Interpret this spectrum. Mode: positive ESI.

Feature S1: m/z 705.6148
70.0644 19 C4H8N+
95.0846 9 C7H11+
97.1001 5 C7H13+
115.0864 100 C5H11N2O+
116.0702 19 C5H10NO2+
133.0970 8 C5H13N2O2+
137.0683 14
159.0768 5 C6H11N2O3+
378.3012 5 C23H40NO3+
392.3161 6 C24H42NO3+
563.5029 25 C36H67O4+
564.5071 10
703.5605 15
705.6132 51 precursor
-> Likely formula C43H80N2O5 ([M+H]+, ion C43H81N2O5+). Confidence 0.93. Elutes at 20.9 min.
Ranked candidates for C43H80N2O5 [M+H]+: CCCCCCCCC=CCCCCCCCCCC(=O)OC(C=CCCCCCCCC)CCCCCCC(=O)NC(CCCN)C(=O)O (10%) | CCCCCCCCCC=CCCCCCCCC(=O)OC(C=CCCCCCCCCC)CCCCCCC(=O)NC(CCCN)C(=O)O (9%) | CCCCCCC=CCC=CCCCCCCCCCC(=O)OC(CCCCCCCC)CCCCCCCC(=O)NC(CCCN)C(=O)O (4%) | CCCCCCCC=CCC=CCCCCCCCCCCCC(=O)OC(CCCCCC)CCCCCCC(=O)NC(CCCN)C(=O)O (3%) | something else (74%)

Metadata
Species: Burkholderia
MS platform: impact
Extract: ethyl acetate
Strain: Burkholderia cenocepacia K56-2
Genotype: wild type
Medium: LB
Dataset: Burkholderia trimethoprim LB
MassIVE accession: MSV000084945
